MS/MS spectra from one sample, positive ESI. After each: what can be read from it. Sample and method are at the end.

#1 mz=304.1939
x=304.196 y=14 "C15H30NO3S+ precursor"; x=288.253 y=16; x=271.191 y=18; x=216.154 y=22; x=215.147 y=91 "C12H23OS+ loss of C3H7NO2"; x=184.180 y=6; x=183.174 y=32 "C12H23O+"; x=155.145 y=13; x=137.133 y=17 "C10H17+"; x=123.118 y=10; x=122.027 y=100 "C3H8NO2S+"; x=113.060 y=18 "C6H9O2+"; x=109.101 y=26 "C8H13+"; x=97.102 y=10 "C7H13+"; x=95.086 y=42 "C7H11+"; x=90.978 y=12; x=83.086 y=12 "C6H11+"; x=81.070 y=36 "C6H9+"
Result: Ion C15H30NO3S+, likely [M+H]+ of C15H29NO3S; structure open. Observed at 277 s.
Candidates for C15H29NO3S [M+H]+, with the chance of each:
0.48 2-(dodecanoylamino)-3-sulfanylpropanoic acid, CCCCCCCCCCCC(=O)NC(CS)C(=O)O
0.52 not listed

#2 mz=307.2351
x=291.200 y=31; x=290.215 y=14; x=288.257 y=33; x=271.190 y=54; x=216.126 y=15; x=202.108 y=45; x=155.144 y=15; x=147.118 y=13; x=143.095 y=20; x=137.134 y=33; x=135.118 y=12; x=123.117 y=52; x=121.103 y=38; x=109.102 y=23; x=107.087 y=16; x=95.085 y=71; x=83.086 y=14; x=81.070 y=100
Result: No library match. No confident formula. Fragments with one fitting formula: 109.102 C8H13+, 95.085 C7H11+, 83.086 C6H11+, 81.070 C6H9+. Observed at 278 s.

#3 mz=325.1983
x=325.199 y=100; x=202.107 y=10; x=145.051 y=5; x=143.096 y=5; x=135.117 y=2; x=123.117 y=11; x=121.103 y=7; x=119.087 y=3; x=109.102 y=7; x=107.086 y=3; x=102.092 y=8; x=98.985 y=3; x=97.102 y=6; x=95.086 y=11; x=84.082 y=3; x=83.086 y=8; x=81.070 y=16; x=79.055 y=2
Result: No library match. No confident formula. Fragments with one fitting formula: 107.086 C8H11+, 97.102 C7H13+, 95.086 C7H11+, 84.082 C5H10N+, 83.086 C6H11+, 81.070 C6H9+, 79.055 C6H7+. Observed at 278 s.

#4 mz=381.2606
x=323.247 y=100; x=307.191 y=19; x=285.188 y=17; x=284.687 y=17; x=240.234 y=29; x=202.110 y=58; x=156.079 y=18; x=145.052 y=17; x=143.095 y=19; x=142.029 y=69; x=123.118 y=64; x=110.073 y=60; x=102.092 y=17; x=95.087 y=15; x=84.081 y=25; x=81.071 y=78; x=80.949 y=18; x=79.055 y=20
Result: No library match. No confident formula. Fragments with one fitting formula: 102.092 C5H12NO+, 84.081 C5H10N+, 81.071 C6H9+, 79.055 C6H7+. Observed at 287 s.

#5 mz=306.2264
x=272.193 y=22; x=271.190 y=100 "C15H27O4+ loss of H2O + NH3"; x=271.163 y=4; x=156.148 y=13; x=155.143 y=83 "C10H19O+"; x=138.136 y=11; x=137.132 y=86 "C10H17+"; x=117.055 y=15 "C5H9O3+"; x=103.039 y=5 "C4H7O3+"; x=96.089 y=6; x=95.086 y=81 "C7H11+"; x=95.061 y=4; x=83.086 y=5 "C6H11+"; x=82.073 y=5; x=81.070 y=72 "C6H9+"
Result: Best ion formula, uncertain: C15H32NO5+. Observed at 287 s.

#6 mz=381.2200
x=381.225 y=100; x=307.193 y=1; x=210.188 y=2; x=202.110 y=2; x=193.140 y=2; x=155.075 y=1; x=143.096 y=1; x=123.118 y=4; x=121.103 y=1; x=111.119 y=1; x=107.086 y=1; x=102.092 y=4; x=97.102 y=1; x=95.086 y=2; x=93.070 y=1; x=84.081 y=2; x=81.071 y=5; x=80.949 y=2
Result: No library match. No confident formula. Fragments with one fitting formula: 107.086 C8H11+, 102.092 C5H12NO+, 97.102 C7H13+, 95.086 C7H11+, 93.070 C7H9+, 84.081 C5H10N+, 81.071 C6H9+. Observed at 290 s.

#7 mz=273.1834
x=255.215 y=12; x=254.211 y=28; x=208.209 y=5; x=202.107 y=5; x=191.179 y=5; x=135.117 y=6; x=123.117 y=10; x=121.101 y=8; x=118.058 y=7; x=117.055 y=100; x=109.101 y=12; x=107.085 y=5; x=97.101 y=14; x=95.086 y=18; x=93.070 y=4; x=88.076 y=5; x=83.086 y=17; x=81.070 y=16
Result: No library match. No confident formula. Fragments with one fitting formula: 109.101 C8H13+, 107.085 C8H11+, 97.101 C7H13+, 95.086 C7H11+, 83.086 C6H11+, 81.070 C6H9+. Observed at 291 s.

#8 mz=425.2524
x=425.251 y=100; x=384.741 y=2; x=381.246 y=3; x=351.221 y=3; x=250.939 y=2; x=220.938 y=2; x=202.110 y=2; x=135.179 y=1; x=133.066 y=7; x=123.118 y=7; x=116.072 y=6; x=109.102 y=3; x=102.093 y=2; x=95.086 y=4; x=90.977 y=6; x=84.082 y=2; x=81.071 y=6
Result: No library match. No confident formula. Fragments with one fitting formula: 109.102 C8H13+, 95.086 C7H11+, 84.082 C5H10N+, 81.071 C6H9+. Observed at 293 s.

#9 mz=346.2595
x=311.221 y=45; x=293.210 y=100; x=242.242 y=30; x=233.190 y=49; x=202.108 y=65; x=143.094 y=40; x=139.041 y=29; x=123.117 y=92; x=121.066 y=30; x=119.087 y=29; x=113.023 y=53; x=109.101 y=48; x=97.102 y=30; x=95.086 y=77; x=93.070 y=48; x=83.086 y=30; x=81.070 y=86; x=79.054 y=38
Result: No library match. Tentative formulas, best first: C18H36NO5+ (score 0.43, explains 76%). Fragments with one fitting formula: 113.023 C5H5O3+, 109.101 C8H13+, 97.102 C7H13+, 95.086 C7H11+, 93.070 C7H9+, 83.086 C6H11+, 81.070 C6H9+, 79.054 C6H7+. Observed at 297 s.

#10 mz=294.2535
x=294.254 y=97 "C17H32N3O+ precursor"; x=277.216 y=57; x=161.135 y=34; x=149.023 y=54; x=135.117 y=27; x=133.101 y=24 "C10H13+"; x=123.117 y=28; x=121.101 y=27; x=119.086 y=35 "C9H11+"; x=112.087 y=73 "C5H10N3+"; x=109.101 y=23 "C8H13+"; x=107.086 y=23 "C8H11+"; x=95.086 y=48 "C7H11+"; x=95.060 y=100 "C5H7N2+"; x=93.070 y=27 "C7H9+"; x=91.054 y=22 "C7H7+"; x=81.070 y=61 "C6H9+"; x=79.054 y=25 "C6H7+"
Result: Ion C17H32N3O+, likely [M+H]+ of C17H31N3O; structure open. Likely class: Fatty Acyls. Observed at 298 s.

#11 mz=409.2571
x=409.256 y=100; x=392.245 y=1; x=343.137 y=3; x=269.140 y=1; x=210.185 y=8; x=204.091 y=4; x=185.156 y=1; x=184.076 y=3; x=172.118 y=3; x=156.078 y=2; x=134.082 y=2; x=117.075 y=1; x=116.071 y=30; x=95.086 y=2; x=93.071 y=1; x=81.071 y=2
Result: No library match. No confident formula. Fragments with one fitting formula: 134.082 C5H12NO3+, 116.071 C5H10NO2+, 95.086 C7H11+, 81.071 C6H9+. Observed at 299 s.

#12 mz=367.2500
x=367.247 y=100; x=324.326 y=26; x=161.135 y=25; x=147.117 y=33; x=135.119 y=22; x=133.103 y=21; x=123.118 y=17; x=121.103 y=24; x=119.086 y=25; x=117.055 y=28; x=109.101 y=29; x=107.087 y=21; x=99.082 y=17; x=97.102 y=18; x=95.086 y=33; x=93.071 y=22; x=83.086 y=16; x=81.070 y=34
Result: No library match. No confident formula. Fragments with one fitting formula: 147.117 C11H15+, 119.086 C9H11+, 117.055 C5H9O3+, 109.101 C8H13+, 97.102 C7H13+, 95.086 C7H11+, 93.071 C7H9+, 83.086 C6H11+, 81.070 C6H9+. Observed at 300 s.

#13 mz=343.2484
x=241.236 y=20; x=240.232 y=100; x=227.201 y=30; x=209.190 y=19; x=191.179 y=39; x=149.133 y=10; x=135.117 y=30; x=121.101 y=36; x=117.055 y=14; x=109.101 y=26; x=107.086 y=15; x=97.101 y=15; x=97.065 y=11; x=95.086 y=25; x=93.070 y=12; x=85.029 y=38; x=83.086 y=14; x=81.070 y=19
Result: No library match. No confident formula. Fragments with one fitting formula: 117.055 C5H9O3+, 109.101 C8H13+, 107.086 C8H11+, 97.101 C7H13+, 95.086 C7H11+, 93.070 C7H9+, 85.029 C4H5O2+, 83.086 C6H11+, 81.070 C6H9+. Observed at 310 s.

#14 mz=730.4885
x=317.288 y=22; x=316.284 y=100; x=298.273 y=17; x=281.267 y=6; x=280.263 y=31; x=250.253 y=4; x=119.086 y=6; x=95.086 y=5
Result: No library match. Tentative formulas, best first: C39H72NO9S+ (score 0.15, explains 95%). Fragments with one fitting formula: 119.086 C9H11+. Observed at 316 s.

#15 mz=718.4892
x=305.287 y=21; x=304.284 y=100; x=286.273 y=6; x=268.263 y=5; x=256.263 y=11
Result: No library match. Tentative formulas, best first: C41H68NO9+ (score 0.63, explains 70%). If right, neutral C41H67NO9, [M+H]+. Under C41H68NO9+: main product ions: 304.284 C17H38NO3+, 286.273 C17H36NO2+, 268.263 C17H34NO+, 256.263 C16H34NO+. Observed at 318 s.

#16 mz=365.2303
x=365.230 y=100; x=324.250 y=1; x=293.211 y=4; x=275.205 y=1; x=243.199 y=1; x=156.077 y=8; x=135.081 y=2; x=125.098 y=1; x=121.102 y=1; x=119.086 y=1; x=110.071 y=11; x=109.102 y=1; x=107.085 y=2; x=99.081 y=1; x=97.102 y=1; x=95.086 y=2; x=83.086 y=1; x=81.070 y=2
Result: The ion is C19H34NaO5+. Another ion of the same compound would help confirm this. Observed at 323 s.

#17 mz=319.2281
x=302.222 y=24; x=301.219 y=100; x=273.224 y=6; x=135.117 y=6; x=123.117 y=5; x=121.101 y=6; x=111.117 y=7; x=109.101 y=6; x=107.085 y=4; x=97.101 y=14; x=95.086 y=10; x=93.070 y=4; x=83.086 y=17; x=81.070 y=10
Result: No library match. No confident formula. Losses from the precursor: H2O to 301.219. Fragments with one fitting formula: 111.117 C8H15+, 109.101 C8H13+, 97.101 C7H13+, 95.086 C7H11+, 83.086 C6H11+, 81.070 C6H9+. Observed at 324 s.

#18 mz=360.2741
x=327.253 y=32; x=326.240 y=27; x=325.237 y=100 "C19H33O4+ loss of H2O + NH3"; x=251.200 y=46 "C16H27O2+"; x=233.190 y=13 "C16H25O+"; x=135.117 y=23; x=126.022 y=29; x=123.117 y=13; x=121.101 y=44; x=113.096 y=59 "C7H13O+"; x=109.101 y=25 "C8H13+"; x=99.080 y=12 "C6H11O+"; x=97.101 y=11 "C7H13+"; x=95.086 y=32 "C7H11+"; x=93.070 y=13 "C7H9+"; x=85.101 y=40 "C6H13+"; x=83.086 y=11 "C6H11+"; x=81.070 y=26 "C6H9+"
Result: A weak lead: MG 16:2;O, C19H34O5, [M+NH4]+. Observed at 325 s.

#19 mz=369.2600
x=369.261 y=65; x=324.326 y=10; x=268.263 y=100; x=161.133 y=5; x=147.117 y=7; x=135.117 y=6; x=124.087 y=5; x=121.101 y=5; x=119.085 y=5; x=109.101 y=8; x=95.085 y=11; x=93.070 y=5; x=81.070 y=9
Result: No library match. No confident formula. Fragments with one fitting formula: 161.133 C12H17+, 147.117 C11H15+, 124.087 C6H10N3+, 119.085 C9H11+, 109.101 C8H13+, 95.085 C7H11+, 81.070 C6H9+. Observed at 326 s.

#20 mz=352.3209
x=336.297 y=22; x=335.294 y=71 "C22H39O2+ loss of NH3"; x=317.284 y=23 "C22H37O+ loss of H2O + NH3"; x=261.221 y=45; x=243.211 y=35; x=163.148 y=21 "C12H19+"; x=149.133 y=28; x=135.117 y=35; x=123.117 y=34; x=121.101 y=42; x=109.101 y=67 "C8H13+"; x=107.086 y=34 "C8H11+"; x=97.101 y=20 "C7H13+"; x=95.086 y=100 "C7H11+"; x=93.070 y=36 "C7H9+"; x=83.086 y=27 "C6H11+"; x=81.070 y=100 "C6H9+"; x=79.054 y=21 "C6H7+"
Result: A weak lead: FA 22:3, C22H38O2, [M+NH4]+. Observed at 328 s.

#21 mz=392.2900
x=392.288 y=29 "C22H38N3O3+ precursor"; x=376.259 y=4 "C21H34N3O3+ loss of CH4"; x=357.264 y=10; x=346.285 y=5 "C21H36N3O+ loss of CH2O2"; x=241.216 y=7 "C15H29O2+"; x=205.196 y=4 "C15H25+"; x=157.081 y=6; x=156.077 y=77 "C6H10N3O2+"; x=150.027 y=6; x=149.023 y=34 "C8H5O3+"; x=121.101 y=5; x=111.075 y=6; x=110.071 y=100 "C5H8N3+"; x=95.086 y=5 "C7H11+"
Result: Best ion formula, uncertain: C22H38N3O3+. Observed at 330 s.

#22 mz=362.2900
x=329.268 y=11; x=328.256 y=27; x=327.253 y=100 "C19H35O4+ loss of H2O + NH3"; x=311.258 y=16; x=271.227 y=49 "C16H31O3+ loss of C3H9NO2"; x=237.221 y=17 "C16H29O+"; x=235.206 y=12 "C16H27O+"; x=219.211 y=12 "C16H27+"; x=217.195 y=16 "C16H25+"; x=135.117 y=16; x=123.117 y=15; x=121.101 y=16; x=111.117 y=13 "C8H15+"; x=109.101 y=20 "C8H13+"; x=97.101 y=22 "C7H13+"; x=95.086 y=30 "C7H11+"; x=83.086 y=21 "C6H11+"; x=81.070 y=23 "C6H9+"
Result: A weak lead: MG 16:1;O, C19H36O5, [M+NH4]+. Observed at 331 s.

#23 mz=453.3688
x=453.370 y=6 "C26H49N2O4+ precursor"; x=435.358 y=5 "C26H47N2O3+ loss of H2O"; x=417.348 y=5 "C26H45N2O2+ loss of 2 H2O"; x=228.218 y=4; x=227.212 y=26 "C13H27N2O+"; x=226.180 y=6 "C13H24NO2+"; x=211.189 y=17; x=210.185 y=100 "C13H24NO+"; x=209.201 y=6 "C13H25N2+"
Result: Best ion formula, uncertain: C26H49N2O4+. Observed at 332 s.

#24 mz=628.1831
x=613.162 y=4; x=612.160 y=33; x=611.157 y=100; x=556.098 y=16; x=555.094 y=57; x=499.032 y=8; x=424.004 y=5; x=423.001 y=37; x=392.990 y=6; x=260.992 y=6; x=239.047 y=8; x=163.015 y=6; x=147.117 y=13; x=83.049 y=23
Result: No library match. No confident formula. Losses from the precursor: NH3 to 611.157. Fragments with one fitting formula: 147.117 C11H15+, 83.049 C5H7O+. Observed at 332 s.

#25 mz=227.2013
x=209.190 y=31 "C14H25O+ loss of H2O"; x=191.179 y=91 "C14H23+ loss of 2 H2O"; x=151.039 y=80; x=149.133 y=38; x=135.117 y=77; x=135.080 y=28; x=121.101 y=67; x=111.117 y=25 "C8H15+"; x=111.080 y=26 "C7H11O+"; x=109.101 y=90 "C8H13+"; x=107.086 y=54 "C8H11+"; x=105.034 y=36; x=97.101 y=62 "C7H13+"; x=97.065 y=36 "C6H9O+"; x=95.086 y=100 "C7H11+"; x=93.070 y=39 "C7H9+"; x=83.086 y=70 "C6H11+"; x=81.070 y=65 "C6H9+"
Result: Ion C14H27O2+, likely [M+H]+ of C14H26O2; structure open. Observed at 333 s.

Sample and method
The study covers: Homo sapiens, Propionibacterium acnes
Instrument: Q Exactive
Preparation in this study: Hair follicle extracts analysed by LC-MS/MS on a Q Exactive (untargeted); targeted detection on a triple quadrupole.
Sample metadata: material: hair follicle extract
Data set: hair follicles propimycin detection
